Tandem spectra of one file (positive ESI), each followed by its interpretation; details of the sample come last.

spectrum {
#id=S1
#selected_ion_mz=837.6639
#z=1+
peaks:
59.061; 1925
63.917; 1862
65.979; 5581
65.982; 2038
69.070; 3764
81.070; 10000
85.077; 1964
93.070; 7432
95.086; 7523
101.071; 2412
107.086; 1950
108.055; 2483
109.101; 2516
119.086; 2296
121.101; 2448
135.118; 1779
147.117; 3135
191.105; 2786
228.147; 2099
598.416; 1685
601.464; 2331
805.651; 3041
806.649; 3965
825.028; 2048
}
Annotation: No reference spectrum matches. No confident formula. Small ions: 147.117 C11H15+, 119.086 C9H11+, 109.101 C8H13+, 101.071 C4H9N2O+, 95.086 C7H11+, 93.070 C7H9+, 85.077 C4H9N2+, 81.070 C6H9+, 69.070 C5H9+. Eluted at 8.5 min.

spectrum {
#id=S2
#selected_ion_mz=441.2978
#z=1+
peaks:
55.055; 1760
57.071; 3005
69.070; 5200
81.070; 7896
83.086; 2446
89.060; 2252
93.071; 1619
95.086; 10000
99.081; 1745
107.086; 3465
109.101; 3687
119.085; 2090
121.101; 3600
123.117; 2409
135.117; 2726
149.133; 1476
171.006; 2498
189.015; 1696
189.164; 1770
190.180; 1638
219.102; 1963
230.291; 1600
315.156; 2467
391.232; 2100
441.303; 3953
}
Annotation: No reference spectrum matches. No confident formula. Small ions: 149.133 C11H17+, 135.117 C10H15+, 123.117 C9H15+, 119.085 C9H11+, 109.101 C8H13+, 107.086 C8H11+, 99.081 C6H11O+, 95.086 C7H11+, 89.060 C4H9O2+, 83.086 C6H11+, 81.070 C6H9+, 69.070 C5H9+. Possible markers: 89.060 (polyethylene glycol unit). Eluted at 8.6 min.

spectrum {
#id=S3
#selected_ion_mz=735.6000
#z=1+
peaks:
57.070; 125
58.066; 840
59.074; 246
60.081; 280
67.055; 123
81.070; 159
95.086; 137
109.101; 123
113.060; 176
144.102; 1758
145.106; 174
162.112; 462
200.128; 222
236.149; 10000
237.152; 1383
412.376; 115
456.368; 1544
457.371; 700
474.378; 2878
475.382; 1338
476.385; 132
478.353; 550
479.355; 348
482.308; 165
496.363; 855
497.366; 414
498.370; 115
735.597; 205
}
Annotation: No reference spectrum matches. No confident formula. Small ions: 144.102 C7H14NO2+. Eluted at 8.9 min.

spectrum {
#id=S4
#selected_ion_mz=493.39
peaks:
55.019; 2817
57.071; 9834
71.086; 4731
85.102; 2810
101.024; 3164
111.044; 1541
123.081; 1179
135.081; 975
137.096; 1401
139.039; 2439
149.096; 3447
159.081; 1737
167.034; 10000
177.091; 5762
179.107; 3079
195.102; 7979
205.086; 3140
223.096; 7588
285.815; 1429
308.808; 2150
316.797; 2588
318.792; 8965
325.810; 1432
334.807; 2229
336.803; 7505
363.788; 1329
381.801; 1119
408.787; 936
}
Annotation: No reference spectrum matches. No confident formula. Small ions: 149.096 C10H13O+, 139.039 C7H7O3+, 137.096 C9H13O+, 135.081 C9H11O+, 123.081 C8H11O+, 111.044 C6H7O2+, 101.024 C4H5O3+, 85.102 C6H13+. Eluted at 9.5 min.

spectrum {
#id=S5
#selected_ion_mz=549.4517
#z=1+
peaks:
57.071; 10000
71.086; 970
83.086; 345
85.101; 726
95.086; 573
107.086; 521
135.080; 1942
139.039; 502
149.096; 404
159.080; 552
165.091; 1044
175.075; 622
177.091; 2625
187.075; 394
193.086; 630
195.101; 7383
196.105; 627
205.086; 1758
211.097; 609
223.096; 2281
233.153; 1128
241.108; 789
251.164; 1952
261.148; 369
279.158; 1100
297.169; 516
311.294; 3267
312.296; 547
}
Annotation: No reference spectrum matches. No confident formula. Small ions: 135.080 C9H11O+, 107.086 C8H11+, 95.086 C7H11+, 85.101 C6H13+, 71.086 C5H11+. Eluted at 9.7 min.

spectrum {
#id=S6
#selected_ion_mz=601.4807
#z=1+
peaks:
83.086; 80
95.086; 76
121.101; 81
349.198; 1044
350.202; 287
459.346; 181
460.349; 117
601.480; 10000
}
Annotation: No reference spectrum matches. No confident formula. Small ions: 95.086 C7H11+, 83.086 C6H11+. Eluted at 10.1 min.

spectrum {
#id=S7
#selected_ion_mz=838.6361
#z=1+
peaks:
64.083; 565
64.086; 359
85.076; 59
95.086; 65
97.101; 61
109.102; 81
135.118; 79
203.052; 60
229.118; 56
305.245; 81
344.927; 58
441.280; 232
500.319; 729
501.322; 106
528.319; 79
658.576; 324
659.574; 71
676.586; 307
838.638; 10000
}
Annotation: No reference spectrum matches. No confident formula. Small ions: 109.102 C8H13+, 97.101 C7H13+, 95.086 C7H11+, 85.076 C4H9N2+. Eluted at 10.7 min.

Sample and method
Species: Euphorbiaceae
MS platform: Q-Exactive Plus
Preparation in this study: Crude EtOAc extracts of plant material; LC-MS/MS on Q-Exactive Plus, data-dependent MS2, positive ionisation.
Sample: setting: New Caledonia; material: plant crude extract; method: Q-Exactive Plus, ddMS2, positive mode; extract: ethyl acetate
Study: New Caledonian Euphorbiaceae part2
